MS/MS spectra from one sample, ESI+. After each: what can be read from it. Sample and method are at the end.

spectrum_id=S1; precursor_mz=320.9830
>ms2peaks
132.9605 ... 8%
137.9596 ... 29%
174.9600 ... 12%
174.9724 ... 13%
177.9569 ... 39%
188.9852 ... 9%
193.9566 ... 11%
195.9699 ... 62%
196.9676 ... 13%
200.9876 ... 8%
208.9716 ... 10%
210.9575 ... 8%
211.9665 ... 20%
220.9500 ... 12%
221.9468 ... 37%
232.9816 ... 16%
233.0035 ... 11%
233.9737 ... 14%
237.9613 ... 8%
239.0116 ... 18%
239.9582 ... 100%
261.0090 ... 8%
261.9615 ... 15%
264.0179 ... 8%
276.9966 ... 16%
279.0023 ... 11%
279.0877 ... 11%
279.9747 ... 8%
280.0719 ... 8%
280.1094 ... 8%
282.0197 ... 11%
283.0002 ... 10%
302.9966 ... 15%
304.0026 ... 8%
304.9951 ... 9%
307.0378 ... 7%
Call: Likely inorganic or metal-containing ion. RT 50 s.

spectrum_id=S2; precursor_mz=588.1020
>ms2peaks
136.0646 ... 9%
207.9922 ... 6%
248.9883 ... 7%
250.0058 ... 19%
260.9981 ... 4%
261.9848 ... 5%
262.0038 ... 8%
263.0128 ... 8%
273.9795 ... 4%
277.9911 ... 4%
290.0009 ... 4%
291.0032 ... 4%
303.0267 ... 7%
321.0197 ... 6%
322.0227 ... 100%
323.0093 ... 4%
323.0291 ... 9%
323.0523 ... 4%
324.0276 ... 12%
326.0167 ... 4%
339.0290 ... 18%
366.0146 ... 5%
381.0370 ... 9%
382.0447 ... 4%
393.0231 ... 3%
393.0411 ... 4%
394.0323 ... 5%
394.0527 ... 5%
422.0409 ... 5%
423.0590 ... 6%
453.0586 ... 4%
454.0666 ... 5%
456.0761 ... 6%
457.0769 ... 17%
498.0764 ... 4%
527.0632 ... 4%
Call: Tentative formulas, best first: C18H28N3O15P2+ 0.08. RT 51 s.

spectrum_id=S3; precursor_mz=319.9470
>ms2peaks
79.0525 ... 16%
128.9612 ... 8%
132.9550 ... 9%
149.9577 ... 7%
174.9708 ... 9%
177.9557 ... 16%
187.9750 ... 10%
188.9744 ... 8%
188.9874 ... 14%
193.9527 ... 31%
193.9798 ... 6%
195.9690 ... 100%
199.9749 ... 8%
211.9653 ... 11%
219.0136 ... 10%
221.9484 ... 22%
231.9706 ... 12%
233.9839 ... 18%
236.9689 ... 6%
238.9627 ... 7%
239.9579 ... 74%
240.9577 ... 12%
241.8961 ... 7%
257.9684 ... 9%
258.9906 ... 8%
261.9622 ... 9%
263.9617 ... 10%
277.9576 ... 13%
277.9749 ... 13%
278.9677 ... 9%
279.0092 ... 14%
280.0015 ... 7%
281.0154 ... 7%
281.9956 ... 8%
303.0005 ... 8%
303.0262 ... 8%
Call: Likely inorganic or metal-containing ion. RT 51 s.

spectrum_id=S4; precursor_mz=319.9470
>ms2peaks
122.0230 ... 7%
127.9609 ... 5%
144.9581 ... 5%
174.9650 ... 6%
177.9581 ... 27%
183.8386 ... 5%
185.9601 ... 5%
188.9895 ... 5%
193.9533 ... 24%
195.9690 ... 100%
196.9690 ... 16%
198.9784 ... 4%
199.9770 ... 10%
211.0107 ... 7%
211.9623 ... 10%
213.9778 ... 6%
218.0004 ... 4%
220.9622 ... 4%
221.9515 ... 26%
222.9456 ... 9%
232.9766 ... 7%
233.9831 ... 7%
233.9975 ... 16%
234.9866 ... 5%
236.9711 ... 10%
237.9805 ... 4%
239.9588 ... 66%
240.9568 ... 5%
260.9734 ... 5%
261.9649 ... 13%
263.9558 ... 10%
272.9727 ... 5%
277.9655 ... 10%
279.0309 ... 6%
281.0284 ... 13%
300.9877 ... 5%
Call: Likely inorganic or metal-containing ion. RT 52 s.

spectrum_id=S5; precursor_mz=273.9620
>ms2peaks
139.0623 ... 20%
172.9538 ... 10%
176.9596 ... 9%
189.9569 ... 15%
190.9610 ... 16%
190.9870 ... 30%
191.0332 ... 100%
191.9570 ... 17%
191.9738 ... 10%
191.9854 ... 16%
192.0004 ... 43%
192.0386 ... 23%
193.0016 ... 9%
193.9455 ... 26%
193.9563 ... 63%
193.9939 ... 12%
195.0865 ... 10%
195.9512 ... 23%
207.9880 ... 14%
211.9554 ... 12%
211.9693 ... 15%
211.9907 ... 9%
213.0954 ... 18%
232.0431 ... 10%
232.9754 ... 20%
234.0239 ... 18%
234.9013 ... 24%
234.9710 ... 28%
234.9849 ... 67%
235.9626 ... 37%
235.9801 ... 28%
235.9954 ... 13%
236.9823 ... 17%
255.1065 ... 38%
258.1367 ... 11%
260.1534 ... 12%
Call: Likely inorganic or metal-containing ion. RT 53 s.

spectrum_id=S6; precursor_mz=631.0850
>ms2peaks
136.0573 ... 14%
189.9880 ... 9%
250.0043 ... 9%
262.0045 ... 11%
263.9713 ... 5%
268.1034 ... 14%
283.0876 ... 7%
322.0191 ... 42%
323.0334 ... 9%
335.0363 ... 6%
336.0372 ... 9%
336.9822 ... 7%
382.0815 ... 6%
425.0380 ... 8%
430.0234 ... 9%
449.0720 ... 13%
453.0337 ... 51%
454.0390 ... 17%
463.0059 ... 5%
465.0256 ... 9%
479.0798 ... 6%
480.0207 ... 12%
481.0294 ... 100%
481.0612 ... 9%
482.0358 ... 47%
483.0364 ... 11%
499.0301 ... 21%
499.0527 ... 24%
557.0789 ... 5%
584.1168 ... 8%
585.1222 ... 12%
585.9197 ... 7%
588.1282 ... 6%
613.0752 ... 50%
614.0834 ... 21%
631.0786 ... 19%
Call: Mass differences fit H2O to 613.0752. Tentative formulas, best first: C30H19N2O14+ 0.17. RT 56 s.

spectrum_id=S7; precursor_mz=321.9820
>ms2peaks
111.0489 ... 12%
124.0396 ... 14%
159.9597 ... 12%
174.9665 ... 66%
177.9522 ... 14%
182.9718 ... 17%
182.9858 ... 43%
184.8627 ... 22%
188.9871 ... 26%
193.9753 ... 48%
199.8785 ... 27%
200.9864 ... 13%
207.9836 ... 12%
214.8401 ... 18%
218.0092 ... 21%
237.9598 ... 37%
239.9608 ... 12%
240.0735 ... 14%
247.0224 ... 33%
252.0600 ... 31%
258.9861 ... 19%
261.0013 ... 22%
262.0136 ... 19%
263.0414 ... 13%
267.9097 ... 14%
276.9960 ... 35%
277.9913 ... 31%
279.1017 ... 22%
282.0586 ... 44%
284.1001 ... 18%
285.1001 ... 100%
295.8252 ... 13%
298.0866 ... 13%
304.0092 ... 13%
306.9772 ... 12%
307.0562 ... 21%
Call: Mass differences fit CO2 to 277.9913. RT 56 s.

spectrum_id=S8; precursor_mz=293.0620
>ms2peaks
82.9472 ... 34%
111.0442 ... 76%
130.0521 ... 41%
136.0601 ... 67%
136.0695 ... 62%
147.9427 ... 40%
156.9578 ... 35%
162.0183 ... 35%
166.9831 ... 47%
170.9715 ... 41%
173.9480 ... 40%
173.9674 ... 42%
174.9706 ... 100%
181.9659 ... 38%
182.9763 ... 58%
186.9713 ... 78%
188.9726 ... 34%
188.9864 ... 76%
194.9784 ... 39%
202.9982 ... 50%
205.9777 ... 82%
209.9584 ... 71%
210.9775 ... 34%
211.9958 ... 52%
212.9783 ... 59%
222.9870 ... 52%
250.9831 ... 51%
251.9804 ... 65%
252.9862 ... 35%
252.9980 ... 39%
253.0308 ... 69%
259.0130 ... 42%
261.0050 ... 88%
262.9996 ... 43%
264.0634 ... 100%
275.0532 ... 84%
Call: Likely inorganic or metal-containing ion. RT 59 s.

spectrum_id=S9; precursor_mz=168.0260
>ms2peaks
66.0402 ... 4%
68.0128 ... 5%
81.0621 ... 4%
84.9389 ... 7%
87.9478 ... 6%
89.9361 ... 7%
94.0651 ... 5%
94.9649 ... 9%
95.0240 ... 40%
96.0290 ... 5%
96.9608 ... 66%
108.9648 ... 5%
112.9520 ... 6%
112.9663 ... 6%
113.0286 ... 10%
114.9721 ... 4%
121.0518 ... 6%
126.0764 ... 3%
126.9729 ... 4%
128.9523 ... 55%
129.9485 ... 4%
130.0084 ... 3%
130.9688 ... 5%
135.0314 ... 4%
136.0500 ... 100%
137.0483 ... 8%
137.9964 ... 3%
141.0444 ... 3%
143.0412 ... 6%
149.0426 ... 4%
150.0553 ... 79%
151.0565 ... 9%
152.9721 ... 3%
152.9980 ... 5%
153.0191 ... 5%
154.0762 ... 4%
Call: Small ions: 95.0240 C4H3N2O+. RT 59 s.

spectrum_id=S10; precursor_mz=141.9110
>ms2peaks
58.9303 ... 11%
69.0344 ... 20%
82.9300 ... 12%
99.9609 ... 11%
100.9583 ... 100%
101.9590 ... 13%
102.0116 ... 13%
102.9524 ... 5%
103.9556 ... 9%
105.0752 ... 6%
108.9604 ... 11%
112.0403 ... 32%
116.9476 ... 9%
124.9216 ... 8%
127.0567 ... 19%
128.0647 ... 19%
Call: Likely inorganic or metal-containing ion. RT 60 s.

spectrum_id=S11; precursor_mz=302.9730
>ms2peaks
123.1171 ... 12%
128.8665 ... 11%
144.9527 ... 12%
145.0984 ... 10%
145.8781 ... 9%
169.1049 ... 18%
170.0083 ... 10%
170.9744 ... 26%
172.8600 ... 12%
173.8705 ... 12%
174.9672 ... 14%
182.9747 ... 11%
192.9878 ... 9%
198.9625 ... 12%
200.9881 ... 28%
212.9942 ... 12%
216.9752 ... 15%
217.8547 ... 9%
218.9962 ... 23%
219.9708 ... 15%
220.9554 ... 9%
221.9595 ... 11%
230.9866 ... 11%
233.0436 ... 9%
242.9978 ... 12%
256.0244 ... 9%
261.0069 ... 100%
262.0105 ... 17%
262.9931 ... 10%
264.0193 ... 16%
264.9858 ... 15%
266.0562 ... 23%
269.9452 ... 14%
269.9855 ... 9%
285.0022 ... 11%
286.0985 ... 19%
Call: Unassigned. RT 60 s.

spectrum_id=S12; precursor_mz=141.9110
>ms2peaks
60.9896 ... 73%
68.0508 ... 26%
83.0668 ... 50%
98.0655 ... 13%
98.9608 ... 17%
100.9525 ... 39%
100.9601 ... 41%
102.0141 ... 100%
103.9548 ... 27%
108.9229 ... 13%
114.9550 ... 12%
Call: Likely inorganic or metal-containing ion. A better scan would help confirm this. RT 61 s.

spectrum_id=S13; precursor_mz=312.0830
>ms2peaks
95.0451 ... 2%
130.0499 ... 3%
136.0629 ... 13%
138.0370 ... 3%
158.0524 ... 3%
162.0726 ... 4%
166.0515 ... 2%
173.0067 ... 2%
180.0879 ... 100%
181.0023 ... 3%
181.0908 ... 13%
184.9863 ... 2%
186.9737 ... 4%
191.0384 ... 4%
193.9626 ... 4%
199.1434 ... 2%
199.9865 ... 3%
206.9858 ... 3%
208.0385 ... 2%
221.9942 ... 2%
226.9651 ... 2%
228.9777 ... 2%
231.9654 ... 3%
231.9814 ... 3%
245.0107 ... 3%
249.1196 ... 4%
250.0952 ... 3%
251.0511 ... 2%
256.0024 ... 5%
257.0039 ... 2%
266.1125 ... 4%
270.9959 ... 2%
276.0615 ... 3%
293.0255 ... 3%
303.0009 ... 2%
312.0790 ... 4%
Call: Tentative formulas, best first: C12H14N3O7+ 0.18. RT 61 s.

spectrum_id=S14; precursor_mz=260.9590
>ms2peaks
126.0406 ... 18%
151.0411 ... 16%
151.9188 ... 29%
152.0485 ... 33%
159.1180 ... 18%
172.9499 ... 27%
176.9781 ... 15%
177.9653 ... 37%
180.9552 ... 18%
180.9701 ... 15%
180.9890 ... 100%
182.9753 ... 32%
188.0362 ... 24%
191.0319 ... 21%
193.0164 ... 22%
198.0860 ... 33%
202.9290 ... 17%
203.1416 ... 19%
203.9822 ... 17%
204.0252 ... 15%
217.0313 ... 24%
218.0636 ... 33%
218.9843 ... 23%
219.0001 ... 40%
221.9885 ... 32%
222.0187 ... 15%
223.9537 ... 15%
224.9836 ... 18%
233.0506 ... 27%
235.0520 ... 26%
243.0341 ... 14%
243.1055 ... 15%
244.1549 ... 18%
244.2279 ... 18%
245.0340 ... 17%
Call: Tentative composition C9H6N2NaS3+. RT 62 s.

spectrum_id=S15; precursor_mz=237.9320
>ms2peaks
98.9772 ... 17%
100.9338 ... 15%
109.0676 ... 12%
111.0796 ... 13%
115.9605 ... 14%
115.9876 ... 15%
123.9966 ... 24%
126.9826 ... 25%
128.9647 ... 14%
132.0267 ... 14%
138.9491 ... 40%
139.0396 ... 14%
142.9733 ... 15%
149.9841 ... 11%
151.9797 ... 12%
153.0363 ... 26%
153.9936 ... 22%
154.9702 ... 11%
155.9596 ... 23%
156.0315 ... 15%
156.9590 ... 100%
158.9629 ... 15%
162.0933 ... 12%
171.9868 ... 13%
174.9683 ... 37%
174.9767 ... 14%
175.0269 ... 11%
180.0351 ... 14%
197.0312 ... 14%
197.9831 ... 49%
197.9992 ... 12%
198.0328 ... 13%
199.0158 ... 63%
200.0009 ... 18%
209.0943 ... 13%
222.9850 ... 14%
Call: Unassigned. RT 65 s.

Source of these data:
Organism: Lecanicillium psalliotae
Acquired on: Xevo TQ MS
Sample metadata: medium: brown rice; strain: H35
Project: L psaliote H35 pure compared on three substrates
Tags: Hyperparasite fungi
Repository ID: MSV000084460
